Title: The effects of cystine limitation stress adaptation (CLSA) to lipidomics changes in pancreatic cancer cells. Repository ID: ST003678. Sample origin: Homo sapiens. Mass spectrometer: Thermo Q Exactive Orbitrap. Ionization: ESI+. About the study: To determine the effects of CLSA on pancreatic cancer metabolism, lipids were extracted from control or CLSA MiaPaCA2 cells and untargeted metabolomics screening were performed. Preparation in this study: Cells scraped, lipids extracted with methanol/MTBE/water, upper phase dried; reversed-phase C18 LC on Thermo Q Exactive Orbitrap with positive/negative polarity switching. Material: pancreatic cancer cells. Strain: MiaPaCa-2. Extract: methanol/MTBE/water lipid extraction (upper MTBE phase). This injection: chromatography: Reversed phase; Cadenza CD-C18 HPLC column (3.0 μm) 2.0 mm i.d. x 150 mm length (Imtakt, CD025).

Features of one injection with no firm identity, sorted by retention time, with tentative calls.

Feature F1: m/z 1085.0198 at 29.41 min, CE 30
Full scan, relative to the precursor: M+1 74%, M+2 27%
tall:
102.1282
medium:
85.1018 [C6H13+]
short:
88.1127
ID: Ion formula probably C70H134NO6+. This spectrum alone may not be enough to confirm it.

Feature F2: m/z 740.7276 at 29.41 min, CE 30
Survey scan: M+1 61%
tall:
88.1126
short:
71.0862 [C5H11+] / 102.1281
ID: Ion formula probably C50H94NO2+.

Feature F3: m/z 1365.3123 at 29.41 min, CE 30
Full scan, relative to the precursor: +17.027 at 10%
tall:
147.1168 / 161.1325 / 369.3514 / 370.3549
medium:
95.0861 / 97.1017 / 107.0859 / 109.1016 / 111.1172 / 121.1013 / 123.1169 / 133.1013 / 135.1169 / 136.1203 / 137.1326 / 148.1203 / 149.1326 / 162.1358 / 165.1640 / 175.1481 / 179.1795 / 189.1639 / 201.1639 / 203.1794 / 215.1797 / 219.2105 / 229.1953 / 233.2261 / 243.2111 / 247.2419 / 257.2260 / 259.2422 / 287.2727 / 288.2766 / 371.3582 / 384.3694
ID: Fragments with one fitting formula: 165.1640 C12H21+, 161.1325 C12H17+, 149.1326 C11H17+, 147.1168 C11H15+, 137.1326 C10H17+, 135.1169 C10H15+, 133.1013 C10H13+, 123.1169 C9H15+, 121.1013 C9H13+, 111.1172 C8H15+, 109.1016 C8H13+, 107.0859 C8H11+, 97.1017 C7H13+, 95.0861 C7H11+.

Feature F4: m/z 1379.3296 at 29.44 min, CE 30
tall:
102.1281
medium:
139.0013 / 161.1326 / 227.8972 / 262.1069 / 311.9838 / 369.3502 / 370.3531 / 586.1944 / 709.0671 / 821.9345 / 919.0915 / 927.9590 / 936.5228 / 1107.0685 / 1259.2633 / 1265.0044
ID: Fragments with one fitting formula: 161.1326 C12H17+, 102.1281 C6H16N+.

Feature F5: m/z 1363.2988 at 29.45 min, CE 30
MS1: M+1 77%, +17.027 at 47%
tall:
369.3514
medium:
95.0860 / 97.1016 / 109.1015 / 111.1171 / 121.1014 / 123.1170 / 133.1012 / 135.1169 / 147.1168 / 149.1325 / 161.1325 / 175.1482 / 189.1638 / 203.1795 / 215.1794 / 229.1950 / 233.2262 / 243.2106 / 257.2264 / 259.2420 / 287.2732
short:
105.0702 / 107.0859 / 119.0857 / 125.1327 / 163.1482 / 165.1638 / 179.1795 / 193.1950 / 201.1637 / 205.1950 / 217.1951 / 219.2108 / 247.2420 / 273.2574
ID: Fragments with one fitting formula: 161.1325 C12H17+, 149.1325 C11H17+, 147.1168 C11H15+, 135.1169 C10H15+, 133.1012 C10H13+, 123.1170 C9H15+, 121.1014 C9H13+, 111.1171 C8H15+, 109.1015 C8H13+, 97.1016 C7H13+, 95.0860 C7H11+.

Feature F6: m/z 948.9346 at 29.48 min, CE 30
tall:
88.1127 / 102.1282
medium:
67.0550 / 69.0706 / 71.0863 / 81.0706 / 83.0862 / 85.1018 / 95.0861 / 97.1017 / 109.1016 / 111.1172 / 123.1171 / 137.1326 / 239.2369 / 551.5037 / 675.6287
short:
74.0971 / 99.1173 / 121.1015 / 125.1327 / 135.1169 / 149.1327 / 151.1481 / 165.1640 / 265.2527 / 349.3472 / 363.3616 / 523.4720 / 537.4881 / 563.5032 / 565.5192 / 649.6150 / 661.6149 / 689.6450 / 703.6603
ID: Fragments with one fitting formula: 137.1326 C10H17+, 123.1171 C9H15+, 111.1172 C8H15+, 109.1016 C8H13+, 102.1282 C6H16N+, 97.1017 C7H13+, 95.0861 C7H11+, 88.1127 C5H14N+, 85.1018 C6H13+, 83.0862 C6H11+, 81.0706 C6H9+, 71.0863 C5H11+, 69.0706 C5H9+, 67.0550 C5H7+. The spectrum may be mixed.

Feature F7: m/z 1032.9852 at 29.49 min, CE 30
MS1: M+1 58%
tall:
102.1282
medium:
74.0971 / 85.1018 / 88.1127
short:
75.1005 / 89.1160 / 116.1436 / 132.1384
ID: Fragments with one fitting formula: 102.1282 C6H16N+, 88.1127 C5H14N+, 85.1018 C6H13+, 74.0971 C4H12N+.

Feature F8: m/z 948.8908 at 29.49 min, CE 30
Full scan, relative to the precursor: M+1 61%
tall:
71.0863 [C5H11+] / 81.0705 [C6H9+] / 83.0861 [C6H11+] / 88.1126 / 95.0860 [C7H11+] / 102.1282
medium:
67.0550 [C5H7+] / 69.0706 [C5H9+] / 74.0971 / 85.1018 [C6H13+] / 97.1017 [C7H13+] / 109.1015 [C8H13+] / 111.1172 [C8H15+] / 123.1170 [C9H15+] / 125.1326 [C9H17+] / 137.1325 [C10H17+] / 239.2369 [C16H31O+] / 363.3621 [C25H47O+] / 537.4879 [C34H65O4+] / 551.5036 [C35H67O4+] / 565.5185 [C36H69O4+] / 675.6284 [C44H83O4+] / 689.6436 [C45H85O4+]
short:
99.1172 / 121.1015 [C9H13+] / 135.1169 / 151.1482 / 165.1638 / 225.2211 / 313.2727 / 377.3780 / 523.4719 / 563.5019 / 649.6136 / 661.6123 [C43H81O4+] / 703.6595
ID: Composition C60H118NO6+; not identified further. Class: Glycerolipids. This scan alone may not settle the call.

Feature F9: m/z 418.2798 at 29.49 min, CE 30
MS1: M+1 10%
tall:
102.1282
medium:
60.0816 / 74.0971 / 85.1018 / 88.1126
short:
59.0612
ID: Ranked ion formulas (unconfirmed): C21H40NO7+ 0.86. If C21H40NO7+: fragments: 102.1282 C6H16N+, 88.1126 C5H14N+, 85.1018 C6H13+, 74.0971 C4H12N+, 60.0816 C3H10N+.

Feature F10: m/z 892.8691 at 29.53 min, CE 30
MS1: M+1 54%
tall:
69.0706 [C5H9+] / 71.0863 [C5H11+] / 83.0862 [C6H11+] / 85.1018 [C6H13+] / 97.1017 [C7H13+]
medium:
67.0550 [C5H7+] / 81.0705 [C6H9+] / 88.1127 / 95.0861 [C7H11+] / 99.1173 [C7H15+] / 102.1282 / 109.1016 [C8H13+] / 111.1172 [C8H15+] / 123.1171 [C9H15+] / 125.1327 [C9H17+] / 239.2369 [C16H31O+] / 551.5045 [C35H67O4+] / 619.6038 [C41H79O3+]
short:
74.0972 / 113.1328 [C8H17+] / 121.1014 [C9H13+] / 127.1484 / 135.1168 / 137.1326 [C10H17+] / 139.1481 / 141.1638 / 149.1325 / 151.1481 / 163.1480 / 293.2840 / 297.2784 / 313.2740 / 523.4706 / 537.5218 / 605.5491 / 633.5813
ID: Ion formula probably C57H114NO5+.

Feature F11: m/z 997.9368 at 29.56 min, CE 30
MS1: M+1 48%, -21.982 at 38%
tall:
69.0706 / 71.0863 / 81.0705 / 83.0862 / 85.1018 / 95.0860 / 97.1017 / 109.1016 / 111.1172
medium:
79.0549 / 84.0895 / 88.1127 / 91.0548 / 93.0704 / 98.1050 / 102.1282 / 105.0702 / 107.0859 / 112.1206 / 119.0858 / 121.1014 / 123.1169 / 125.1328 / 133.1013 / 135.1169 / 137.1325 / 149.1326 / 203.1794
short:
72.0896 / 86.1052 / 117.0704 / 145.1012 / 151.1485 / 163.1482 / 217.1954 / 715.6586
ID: Fragments with one fitting formula: 149.1326 C11H17+, 137.1325 C10H17+, 135.1169 C10H15+, 133.1013 C10H13+, 125.1328 C9H17+, 123.1169 C9H15+, 121.1014 C9H13+, 119.0858 C9H11+, 111.1172 C8H15+, 109.1016 C8H13+, 107.0859 C8H11+, 105.0702 C8H9+, 102.1282 C6H16N+, 97.1017 C7H13+, 95.0860 C7H11+, 93.0704 C7H9+, 91.0548 C7H7+, 88.1127 C5H14N+, 85.1018 C6H13+, 83.0862 C6H11+, 81.0705 C6H9+, 79.0549 C6H7+, 71.0863 C5H11+, 69.0706 C5H9+.

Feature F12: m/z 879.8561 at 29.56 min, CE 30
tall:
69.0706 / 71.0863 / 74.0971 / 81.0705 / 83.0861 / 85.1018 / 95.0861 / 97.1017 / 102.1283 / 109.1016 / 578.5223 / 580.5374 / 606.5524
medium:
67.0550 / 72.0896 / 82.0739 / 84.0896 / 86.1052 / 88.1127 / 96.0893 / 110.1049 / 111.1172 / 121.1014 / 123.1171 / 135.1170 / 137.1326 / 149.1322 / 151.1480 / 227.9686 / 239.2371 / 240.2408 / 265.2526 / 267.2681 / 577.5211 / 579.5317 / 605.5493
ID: Fragments with one fitting formula: 151.1480 C11H19+, 149.1322 C11H17+, 137.1326 C10H17+, 135.1170 C10H15+, 123.1171 C9H15+, 121.1014 C9H13+, 111.1172 C8H15+, 109.1016 C8H13+, 102.1283 C6H16N+, 97.1017 C7H13+, 95.0861 C7H11+, 88.1127 C5H14N+, 85.1018 C6H13+, 83.0861 C6H11+, 81.0705 C6H9+, 74.0971 C4H12N+, 71.0863 C5H11+, 69.0706 C5H9+, 67.0550 C5H7+.

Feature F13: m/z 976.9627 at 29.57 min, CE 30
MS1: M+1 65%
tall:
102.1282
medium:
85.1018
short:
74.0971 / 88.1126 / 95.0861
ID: Fragments with one fitting formula: 102.1282 C6H16N+, 85.1018 C6H13+.

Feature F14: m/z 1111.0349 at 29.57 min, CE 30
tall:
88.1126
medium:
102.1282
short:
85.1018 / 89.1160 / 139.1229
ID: Fragments with one fitting formula: 102.1282 C6H16N+, 88.1126 C5H14N+.

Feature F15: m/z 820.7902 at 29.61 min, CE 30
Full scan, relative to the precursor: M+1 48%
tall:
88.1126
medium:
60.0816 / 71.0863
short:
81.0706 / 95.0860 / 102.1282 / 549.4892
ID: Fragments with one fitting formula: 88.1126 C5H14N+, 71.0863 C5H11+, 60.0816 C3H10N+.

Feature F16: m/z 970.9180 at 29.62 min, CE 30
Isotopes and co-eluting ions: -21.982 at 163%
tall:
69.0706 [C5H9+] / 71.0863 [C5H11+] / 81.0705 [C6H9+] / 83.0862 [C6H11+] / 85.1018 [C6H13+] / 95.0861 [C7H11+] / 97.1017 [C7H13+] / 109.1015 [C8H13+]
medium:
79.0549 [C6H7+] / 88.1127 / 93.0705 [C7H9+] / 102.1282 / 107.0858 [C8H11+] / 111.1173 [C8H15+] / 121.1013 [C9H13+] / 123.1170 [C9H15+] / 125.1325 [C9H17+] / 135.1168 [C10H15+] / 137.1325 [C10H17+] / 149.1326 [C11H17+]
short:
97.0651 / 99.1170 / 127.1482 / 199.2229 / 205.1190 / 247.2417 [C18H31+] / 265.2514 / 313.2722 / 349.2692 / 477.4947 / 486.9990 / 715.6607 / 762.0237
ID: Ion formula probably C63H120NO5+.
